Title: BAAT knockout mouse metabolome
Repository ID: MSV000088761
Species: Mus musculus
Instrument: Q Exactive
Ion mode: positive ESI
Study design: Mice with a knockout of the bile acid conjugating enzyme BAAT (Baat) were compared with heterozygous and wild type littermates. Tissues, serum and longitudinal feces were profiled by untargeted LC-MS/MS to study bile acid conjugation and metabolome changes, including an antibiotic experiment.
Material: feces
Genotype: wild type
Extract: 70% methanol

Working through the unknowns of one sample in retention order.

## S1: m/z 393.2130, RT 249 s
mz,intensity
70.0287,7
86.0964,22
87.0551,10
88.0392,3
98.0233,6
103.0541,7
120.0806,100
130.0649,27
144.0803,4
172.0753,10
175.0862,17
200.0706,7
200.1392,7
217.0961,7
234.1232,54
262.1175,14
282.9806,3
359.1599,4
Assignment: Assigned ions: 234.1232 C12H16N3O2+, 130.0649 C9H8N+, 120.0806 C8H10N+, 86.0964 C5H12N+. Tentatively Asn-Phe-Leu, CC(C)CC(NC(=O)C(Cc1ccccc1)NC(=O)C(N)CC(N)=O)C(=O)O or a related isomer (C19H28N4O5, [M+H]+). Class: Polypeptides. Estimated probability 0.52.
Structure candidates for C19H28N4O5 [M+H]+, most likely first: Asn-Phe-Leu, CC(C)CC(NC(=O)C(Cc1ccccc1)NC(=O)C(N)CC(N)=O)C(=O)O: 0.32; Asn-Phe-Ile, CCC(C)C(NC(=O)C(Cc1ccccc1)NC(=O)C(N)CC(N)=O)C(=O)O: 0.09; something else: 0.59

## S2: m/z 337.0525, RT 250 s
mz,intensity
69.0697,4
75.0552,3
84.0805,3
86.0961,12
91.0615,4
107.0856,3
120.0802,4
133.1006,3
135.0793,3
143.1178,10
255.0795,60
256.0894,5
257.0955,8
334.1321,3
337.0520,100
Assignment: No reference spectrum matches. No confident formula. Neutral losses: SO3 to 257.0955. Small ions: 120.0802 C8H10N+, 86.0961 C5H12N+, 69.0697 C5H9+.

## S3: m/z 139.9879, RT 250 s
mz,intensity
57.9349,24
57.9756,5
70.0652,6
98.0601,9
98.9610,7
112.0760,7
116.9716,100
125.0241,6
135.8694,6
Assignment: Reads as inorganic or metal-containing ion. A better scan would help confirm this. Estimated probability 0.78.

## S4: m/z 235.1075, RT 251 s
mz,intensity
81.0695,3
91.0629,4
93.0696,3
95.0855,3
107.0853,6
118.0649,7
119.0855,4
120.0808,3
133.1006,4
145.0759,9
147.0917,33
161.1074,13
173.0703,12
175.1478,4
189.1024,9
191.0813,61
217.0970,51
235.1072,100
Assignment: [M+H]+ of C12H14N2O3; best candidate, uncertain: 4-(2-hydroxyethyl)-6,7-dimethyl-1H-quinoxaline-2,3-dione, Cc1cc2[nH]c(=O)c(=O)n(CCO)c2cc1C. Estimated probability 0.58.
Structure candidates for C12H14N2O3 [M+H]+, most likely first: 4-(2-hydroxyethyl)-6,7-dimethyl-1H-quinoxaline-2,3-dione, Cc1cc2[nH]c(=O)c(=O)n(CCO)c2cc1C: 0.58; something else: 0.42

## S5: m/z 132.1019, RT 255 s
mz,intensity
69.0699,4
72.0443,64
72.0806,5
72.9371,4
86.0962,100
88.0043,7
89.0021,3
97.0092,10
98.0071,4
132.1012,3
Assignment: Tentatively Leucine, CC(C)CC(N)C(=O)O or a related isomer (C6H13NO2, [M+H]+). Class: Carboxylic acids and derivatives. Estimated probability 0.68.
Structure candidates for C6H13NO2 [M+H]+, most likely first: Leucine, CC(C)CC(N)C(=O)O: 0.68; Isoleucine, CCC(C)C(N)C(=O)O: 0.04; something else: 0.28

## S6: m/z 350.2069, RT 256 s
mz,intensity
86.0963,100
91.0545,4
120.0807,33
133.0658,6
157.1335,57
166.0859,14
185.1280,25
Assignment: Assigned ions: 185.1280 C9H17N2O2+, 166.0859 C9H12NO2+, 157.1335 C8H17N2O+, 120.0807 C8H10N+, 91.0545 C7H7+, 86.0963 C5H12N+. Likely Ile-Ala-Phe, CCC(C)C(N)C(=O)NC(C)C(=O)NC(Cc1ccccc1)C(=O)O or a close isomer (C18H27N3O4, [M+H]+). Estimated probability 0.72.
Structure candidates for C18H27N3O4 [M+H]+, most likely first: Ile-Ala-Phe, CCC(C)C(N)C(=O)NC(C)C(=O)NC(Cc1ccccc1)C(=O)O: 0.72; Leu-Ala-Phe, CC(C)CC(N)C(=O)NC(C)C(=O)NC(Cc1ccccc1)C(=O)O: 0.06; something else: 0.22

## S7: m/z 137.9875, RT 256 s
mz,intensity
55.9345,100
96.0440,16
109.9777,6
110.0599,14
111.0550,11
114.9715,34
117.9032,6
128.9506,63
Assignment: Reads as inorganic or metal-containing ion. Estimated probability 0.80.

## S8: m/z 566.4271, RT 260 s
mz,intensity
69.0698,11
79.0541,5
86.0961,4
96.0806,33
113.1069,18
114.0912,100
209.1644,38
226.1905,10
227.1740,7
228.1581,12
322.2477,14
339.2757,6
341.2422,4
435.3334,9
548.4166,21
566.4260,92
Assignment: Ion formula probably C30H56N5O5+. Estimated probability 0.59.
Structure candidates for C30H55N5O5 [M+H]+, most likely first: O=C1CCCCCNC(=O)CCCCCNC(=O)CCCCCNC(=O)CCCCCNC(=O)CCCCCN1: 0.48; something else: 0.52

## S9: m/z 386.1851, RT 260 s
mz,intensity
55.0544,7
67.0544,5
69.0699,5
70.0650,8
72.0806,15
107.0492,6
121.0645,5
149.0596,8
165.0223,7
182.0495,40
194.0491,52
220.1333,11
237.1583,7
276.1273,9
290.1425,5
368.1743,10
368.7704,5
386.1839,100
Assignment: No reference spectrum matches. No confident formula. Neutral losses: H2O to 368.1743. Small ions: 72.0806 C4H10N+, 70.0650 C4H8N+, 55.0544 C4H7+.

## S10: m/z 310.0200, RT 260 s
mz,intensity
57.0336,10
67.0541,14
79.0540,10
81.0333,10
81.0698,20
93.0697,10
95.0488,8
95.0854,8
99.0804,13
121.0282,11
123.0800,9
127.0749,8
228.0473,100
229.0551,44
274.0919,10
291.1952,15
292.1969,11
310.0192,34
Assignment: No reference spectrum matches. No confident formula. Small ions: 99.0804 C6H11O+, 81.0698 C6H9+, 67.0541 C5H7+.

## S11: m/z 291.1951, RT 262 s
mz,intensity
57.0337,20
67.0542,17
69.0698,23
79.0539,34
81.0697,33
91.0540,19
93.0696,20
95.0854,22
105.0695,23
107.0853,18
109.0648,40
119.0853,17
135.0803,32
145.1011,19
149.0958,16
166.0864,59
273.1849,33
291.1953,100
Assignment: Composition C18H27O3+; not identified further. Estimated probability 1.00.

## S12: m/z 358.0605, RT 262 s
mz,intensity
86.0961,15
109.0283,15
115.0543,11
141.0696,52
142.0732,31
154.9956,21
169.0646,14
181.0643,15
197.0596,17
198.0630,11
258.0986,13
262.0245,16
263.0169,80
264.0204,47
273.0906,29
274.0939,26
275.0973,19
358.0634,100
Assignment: Reads as metal adduct ion. Estimated probability 0.66.

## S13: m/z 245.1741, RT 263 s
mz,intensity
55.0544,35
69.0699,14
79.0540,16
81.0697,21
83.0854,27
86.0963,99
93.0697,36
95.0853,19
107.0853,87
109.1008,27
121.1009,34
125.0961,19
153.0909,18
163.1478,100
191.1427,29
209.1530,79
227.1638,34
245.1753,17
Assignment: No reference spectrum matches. No confident formula. Neutral losses: H2O to 227.1638, 2 H2O to 209.1530, 3 H2O to 191.1427. Small ions: 109.1008 C8H13+, 86.0963 C5H12N+, 55.0544 C4H7+.

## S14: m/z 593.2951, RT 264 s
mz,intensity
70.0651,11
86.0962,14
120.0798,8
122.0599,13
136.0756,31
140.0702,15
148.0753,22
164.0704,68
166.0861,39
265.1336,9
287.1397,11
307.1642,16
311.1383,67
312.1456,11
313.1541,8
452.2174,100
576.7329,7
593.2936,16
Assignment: Fragments: 452.2174 C25H30N3O5+, 311.1383 C18H19N2O3+, 166.0861 C9H12NO2+, 164.0704 C9H10NO2+. Ion C32H41N4O7+, likely [M+H]+ of C32H40N4O7; structure open. Estimated probability 0.85.

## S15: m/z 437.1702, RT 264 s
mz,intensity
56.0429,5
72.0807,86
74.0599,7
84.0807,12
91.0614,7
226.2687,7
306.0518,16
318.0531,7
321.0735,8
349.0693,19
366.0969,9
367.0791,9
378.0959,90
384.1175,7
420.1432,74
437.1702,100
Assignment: Assigned ions: 420.1432 C24H22NO6+, 378.0959 C21H16NO6+, 349.0693 C20H13O6+, 72.0807 C4H10N+. Ion C24H25N2O6+, likely [M+H]+ of C24H24N2O6; structure open. Estimated probability 0.87.

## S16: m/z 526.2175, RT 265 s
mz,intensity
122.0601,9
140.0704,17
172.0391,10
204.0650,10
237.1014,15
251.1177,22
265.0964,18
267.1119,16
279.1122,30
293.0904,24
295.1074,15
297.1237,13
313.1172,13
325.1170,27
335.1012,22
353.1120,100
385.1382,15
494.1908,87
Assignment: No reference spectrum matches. Ranked ion formulas (unconfirmed): C27H32N3O8+ (score 0.33, explains 100%). Neutral losses: CH4O to 494.1908. Small ions: 140.0704 C7H10NO2+, 122.0601 C7H8NO+.

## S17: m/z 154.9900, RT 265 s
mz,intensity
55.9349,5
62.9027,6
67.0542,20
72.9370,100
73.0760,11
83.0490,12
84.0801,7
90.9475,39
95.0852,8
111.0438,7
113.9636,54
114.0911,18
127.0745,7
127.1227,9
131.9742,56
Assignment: Reads as inorganic or metal-containing ion. Estimated probability 0.80.

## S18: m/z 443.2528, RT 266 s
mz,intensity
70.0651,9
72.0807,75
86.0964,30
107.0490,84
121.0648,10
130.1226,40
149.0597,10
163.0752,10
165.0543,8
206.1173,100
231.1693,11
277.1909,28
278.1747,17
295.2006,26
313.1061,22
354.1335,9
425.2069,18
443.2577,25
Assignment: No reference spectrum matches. Ranked ion formulas (unconfirmed): C25H35N2O5+ (score 0.60, explains 92%). Small ions: 130.1226 C7H16NO+, 107.0490 C7H7O+, 72.0807 C4H10N+.

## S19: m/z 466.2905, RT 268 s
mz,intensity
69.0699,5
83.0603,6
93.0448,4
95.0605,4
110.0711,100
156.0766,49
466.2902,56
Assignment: Ion formula probably C24H40N3O6+. Estimated probability 0.64.

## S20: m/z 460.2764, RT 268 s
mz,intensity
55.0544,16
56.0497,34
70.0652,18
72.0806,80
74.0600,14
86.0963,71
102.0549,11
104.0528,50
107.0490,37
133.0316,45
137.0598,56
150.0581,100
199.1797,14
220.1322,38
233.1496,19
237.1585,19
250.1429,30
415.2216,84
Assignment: Ion formula probably C23H39N3NaO5+. Another ion of the same compound would help confirm this. Estimated probability 0.81.

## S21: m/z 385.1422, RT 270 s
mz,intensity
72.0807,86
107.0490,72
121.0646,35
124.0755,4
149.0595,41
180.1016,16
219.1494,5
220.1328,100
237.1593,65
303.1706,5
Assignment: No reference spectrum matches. Ranked ion formulas (unconfirmed): C17H25N2O6S+ (score 0.74, explains 98%). If right, neutral C17H24N2O6S, [M+H]+. Small ions: 121.0646 C8H9O+, 107.0490 C7H7O+, 72.0807 C4H10N+.

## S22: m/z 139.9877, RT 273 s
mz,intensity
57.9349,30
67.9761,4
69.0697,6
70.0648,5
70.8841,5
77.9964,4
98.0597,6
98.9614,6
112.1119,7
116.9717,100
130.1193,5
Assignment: Reads as inorganic or metal-containing ion. Estimated probability 0.80.

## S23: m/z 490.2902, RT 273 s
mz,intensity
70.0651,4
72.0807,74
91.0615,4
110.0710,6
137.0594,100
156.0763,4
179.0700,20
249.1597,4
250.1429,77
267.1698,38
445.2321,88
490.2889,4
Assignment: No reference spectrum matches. Ranked ion formulas (unconfirmed): C26H40N3O6+ (score 0.57, explains 92%). If right, neutral C26H39N3O6, [M+H]+. Neutral losses: C2H7N to 445.2321. Small ions: 110.0710 C5H8N3+, 72.0807 C4H10N+.

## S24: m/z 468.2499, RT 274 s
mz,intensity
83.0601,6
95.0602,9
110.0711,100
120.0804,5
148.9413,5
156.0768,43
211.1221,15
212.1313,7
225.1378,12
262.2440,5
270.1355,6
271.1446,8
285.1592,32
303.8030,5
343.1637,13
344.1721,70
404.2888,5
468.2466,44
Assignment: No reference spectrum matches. No confident formula. Small ions: 156.0768 C6H10N3O2+, 110.0711 C5H8N3+, 95.0602 C5H7N2+.

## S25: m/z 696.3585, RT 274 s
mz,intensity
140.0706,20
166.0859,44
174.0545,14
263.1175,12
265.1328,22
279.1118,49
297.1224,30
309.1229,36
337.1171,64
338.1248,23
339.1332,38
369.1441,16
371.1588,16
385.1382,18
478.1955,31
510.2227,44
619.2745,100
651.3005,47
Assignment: Ion formula probably C34H51N5NaO9+. Another ion of the same compound would help confirm this. Estimated probability 0.53.
